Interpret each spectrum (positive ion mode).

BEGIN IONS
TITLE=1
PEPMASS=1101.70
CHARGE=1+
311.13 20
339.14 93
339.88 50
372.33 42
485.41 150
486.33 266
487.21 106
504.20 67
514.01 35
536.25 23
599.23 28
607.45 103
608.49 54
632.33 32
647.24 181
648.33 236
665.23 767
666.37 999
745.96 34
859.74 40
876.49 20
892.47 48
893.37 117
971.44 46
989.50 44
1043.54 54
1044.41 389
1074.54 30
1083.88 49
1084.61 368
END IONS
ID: [M+H]+ of C60H92N8O11; a weak lead is Aureobasidin A, CCC(C)C1NC(=O)C2CCCN2C(=O)C(Cc2ccccc2)N(C)C(=O)C(Cc2ccccc2)NC(=O)C(C(C)C)N(C)C(=O)C(C(C)CC)OC(=O)C(C(C)(C)O)N(C)C(=O)C(CC(C)C)NC(=O)C(C(C)C)N(C)C1=O or something close to it. Retention time: 1451 s. CE 35.

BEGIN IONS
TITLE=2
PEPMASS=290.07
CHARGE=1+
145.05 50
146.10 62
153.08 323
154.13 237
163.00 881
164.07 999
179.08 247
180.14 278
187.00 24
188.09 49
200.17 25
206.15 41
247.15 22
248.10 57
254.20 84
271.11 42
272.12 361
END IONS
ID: Ion formula probably C15H13O6+. What was isolated is the M+1 isotope of that ion. Retention time: 1567 s. CE 35.

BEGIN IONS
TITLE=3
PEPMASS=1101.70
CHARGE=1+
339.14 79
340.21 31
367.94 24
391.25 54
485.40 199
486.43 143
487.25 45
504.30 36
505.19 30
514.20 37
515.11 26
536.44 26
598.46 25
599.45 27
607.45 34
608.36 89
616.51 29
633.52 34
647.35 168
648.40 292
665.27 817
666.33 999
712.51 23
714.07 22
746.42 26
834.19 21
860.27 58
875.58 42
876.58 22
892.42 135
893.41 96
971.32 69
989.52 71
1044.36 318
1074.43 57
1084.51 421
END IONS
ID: [M+H]+ of C60H92N8O11; a weak lead is Aureobasidin A, CCC(C)C1NC(=O)C2CCCN2C(=O)C(Cc2ccccc2)N(C)C(=O)C(Cc2ccccc2)NC(=O)C(C(C)C)N(C)C(=O)C(C(C)CC)OC(=O)C(C(C)(C)O)N(C)C(=O)C(CC(C)C)NC(=O)C(C(C)C)N(C)C1=O or something close to it. A better scan would help confirm this. Retention time: 1646 s. CE 35.
Ranked candidates for C60H92N8O11 [M+H]+: Aureobasidin A, CCC(C)C1NC(=O)C2CCCN2C(=O)C(Cc2ccccc2)N(C)C(=O)C(Cc2ccccc2)NC(=O)C(C(C)C)N(C)C(=O)C(C(C)CC)OC(=O)C(C(C)(C)O)N(C)C(=O)C(CC(C)C)NC(=O)C(C(C)C)N(C)C1=O: 0.55; not listed: 0.45

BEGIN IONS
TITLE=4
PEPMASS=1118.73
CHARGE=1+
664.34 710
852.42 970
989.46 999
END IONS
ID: Ion formula probably C60H96N9O11+. Another ion of the same compound would help confirm this. Retention time: 1676 s. CE 35.

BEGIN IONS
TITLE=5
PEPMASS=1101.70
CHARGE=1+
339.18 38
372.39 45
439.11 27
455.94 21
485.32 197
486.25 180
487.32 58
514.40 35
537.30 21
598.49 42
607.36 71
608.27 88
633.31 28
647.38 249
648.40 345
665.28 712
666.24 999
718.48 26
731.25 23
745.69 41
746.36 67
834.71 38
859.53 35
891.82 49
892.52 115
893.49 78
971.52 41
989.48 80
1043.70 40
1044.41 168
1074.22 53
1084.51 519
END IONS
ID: [M+H]+ of C60H92N8O11; a weak lead is Aureobasidin A, CCC(C)C1NC(=O)C2CCCN2C(=O)C(Cc2ccccc2)N(C)C(=O)C(Cc2ccccc2)NC(=O)C(C(C)C)N(C)C(=O)C(C(C)CC)OC(=O)C(C(C)(C)O)N(C)C(=O)C(CC(C)C)NC(=O)C(C(C)C)N(C)C1=O or something close to it. Retention time: 1879 s. CE 35.
Ranked candidates for C60H92N8O11 [M+H]+: Aureobasidin A, CCC(C)C1NC(=O)C2CCCN2C(=O)C(Cc2ccccc2)N(C)C(=O)C(Cc2ccccc2)NC(=O)C(C(C)C)N(C)C(=O)C(C(C)CC)OC(=O)C(C(C)(C)O)N(C)C(=O)C(CC(C)C)NC(=O)C(C(C)C)N(C)C1=O: 0.56; not listed: 0.44

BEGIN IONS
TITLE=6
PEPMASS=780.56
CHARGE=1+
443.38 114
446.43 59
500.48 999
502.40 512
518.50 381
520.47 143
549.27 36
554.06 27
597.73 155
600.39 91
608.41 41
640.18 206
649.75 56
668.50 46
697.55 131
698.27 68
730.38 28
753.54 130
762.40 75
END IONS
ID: Ion formula probably C42H80NNaO8P+. Another ion of the same compound would help confirm this. Retention time: 1980 s. CE 35.

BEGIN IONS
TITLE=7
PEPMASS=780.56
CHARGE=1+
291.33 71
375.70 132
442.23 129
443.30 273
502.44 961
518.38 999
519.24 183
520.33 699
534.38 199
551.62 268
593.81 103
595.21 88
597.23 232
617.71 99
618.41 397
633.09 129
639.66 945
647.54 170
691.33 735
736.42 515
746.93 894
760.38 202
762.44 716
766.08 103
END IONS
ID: Ion formula probably C42H80NNaO8P+. Another ion of the same compound would help confirm this. Retention time: 2123 s. CE 35.

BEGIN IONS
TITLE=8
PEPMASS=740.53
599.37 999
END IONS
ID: Ion formula probably C41H75NO8P+. A better scan would help confirm this. Retention time: 2776 s. CE 35.

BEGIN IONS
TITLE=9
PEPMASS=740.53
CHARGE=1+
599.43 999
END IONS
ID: Ion formula probably C41H75NO8P+. A better scan would help confirm this. Retention time: 2793 s. CE 35.

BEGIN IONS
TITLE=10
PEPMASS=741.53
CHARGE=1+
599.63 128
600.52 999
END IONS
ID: Tentatively the lipid PE 36:4 (C41H74NO8P, [M+H]+). What was isolated is the M+1 isotope of that ion. Retention time: 2920 s. CE 35.

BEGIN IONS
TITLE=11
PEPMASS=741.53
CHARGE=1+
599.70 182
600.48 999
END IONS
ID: Ion formula probably C41H75NO8P+. What was isolated is the M+1 isotope of that ion. Retention time: 2929 s. CE 35.

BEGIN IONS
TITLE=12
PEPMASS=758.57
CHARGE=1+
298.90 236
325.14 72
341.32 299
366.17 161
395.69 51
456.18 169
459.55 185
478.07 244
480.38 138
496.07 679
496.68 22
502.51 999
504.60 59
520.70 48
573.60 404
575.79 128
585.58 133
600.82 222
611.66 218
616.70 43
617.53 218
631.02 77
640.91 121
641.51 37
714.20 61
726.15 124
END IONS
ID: Ion formula probably C42H81NO8P+. A better scan would help confirm this. Retention time: 3096 s. CE 35.

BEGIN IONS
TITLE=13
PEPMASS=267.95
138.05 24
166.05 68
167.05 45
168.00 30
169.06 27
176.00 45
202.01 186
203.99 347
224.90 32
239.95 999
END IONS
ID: Likely inorganic or metal-containing ion. A better scan would help confirm this. Retention time: 3420 s. CE 35.

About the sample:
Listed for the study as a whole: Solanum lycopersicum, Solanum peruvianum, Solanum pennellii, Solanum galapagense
Acquired on: LTQ-FT (Thermo Fisher Scientific)
Sample metadata: tissue: fruit; organism: Solanum lycopersicum; cultivar: Furikoma
Study: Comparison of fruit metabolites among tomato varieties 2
